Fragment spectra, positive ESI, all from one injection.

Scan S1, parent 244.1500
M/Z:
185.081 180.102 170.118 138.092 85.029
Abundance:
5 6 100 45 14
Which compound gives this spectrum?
Fragments with one fitting formula: 138.092 C8H12NO+. RT = 2.8 min

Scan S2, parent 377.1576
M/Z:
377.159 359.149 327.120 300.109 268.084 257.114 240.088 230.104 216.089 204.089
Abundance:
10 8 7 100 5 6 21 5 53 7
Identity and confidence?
No annotation. RT = 2.8 min

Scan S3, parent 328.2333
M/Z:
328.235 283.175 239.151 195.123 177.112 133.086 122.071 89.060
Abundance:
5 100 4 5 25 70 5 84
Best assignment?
[M+NH4]+ of C14H30O7; best candidate, uncertain: CCOCCOCCOCCOCCOCCOCCO. Confidence 0.63. RT = 2.8 min.
Ranked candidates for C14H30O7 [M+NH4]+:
- CCOCCOCCOCCOCCOCCOCCO 63%
- other 37%

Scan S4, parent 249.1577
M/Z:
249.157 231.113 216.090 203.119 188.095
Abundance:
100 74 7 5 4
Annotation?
Ion formula C12H22N2NaO2+; adduct and structure open. This ion alone may not settle the call. RT = 2.9 min

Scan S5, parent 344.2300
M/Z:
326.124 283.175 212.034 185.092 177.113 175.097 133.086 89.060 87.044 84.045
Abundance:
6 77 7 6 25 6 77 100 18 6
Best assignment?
Fragments with one fitting formula: 133.086 C6H13O3+, 89.060 C4H9O2+, 87.044 C4H7O2+, 84.045 C4H6NO+. RT = 2.9 min

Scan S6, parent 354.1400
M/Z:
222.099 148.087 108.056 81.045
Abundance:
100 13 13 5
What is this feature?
Fragments with one fitting formula: 148.087 C8H10N3+, 108.056 C5H6N3+. RT = 3.0 min

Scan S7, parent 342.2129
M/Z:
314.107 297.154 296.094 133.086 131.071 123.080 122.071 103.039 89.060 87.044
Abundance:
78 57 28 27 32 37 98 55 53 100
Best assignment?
Likely formula C14H28O8 ([M+NH4]+, ion C14H32NO8+). A better scan would help confirm this. Confidence 0.86. RT = 3.0 min.
Ranked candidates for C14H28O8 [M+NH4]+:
- CCOC(=O)COCCOCCOCCOCCOCCO 12%
- formylmethyl hexaethylene glycol, O=CCOCCOCCOCCOCCOCCOCCO 9%
- other 79%

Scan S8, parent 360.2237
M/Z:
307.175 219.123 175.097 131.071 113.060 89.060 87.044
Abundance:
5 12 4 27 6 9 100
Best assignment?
Fragments with one fitting formula: 131.071 C6H11O3+, 113.060 C6H9O2+, 89.060 C4H9O2+, 87.044 C4H7O2+. RT = 3.0 min

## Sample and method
Organism or sample type: Pseudo-nitzschia delicatissima
Acquired on: Q-Exactive
Study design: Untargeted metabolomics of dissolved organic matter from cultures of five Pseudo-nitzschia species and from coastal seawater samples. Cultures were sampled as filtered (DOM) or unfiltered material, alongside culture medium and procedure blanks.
Material: culture dissolved organic matter
Extract: unfiltered
Project: Pseudonitzschia Metabolomes
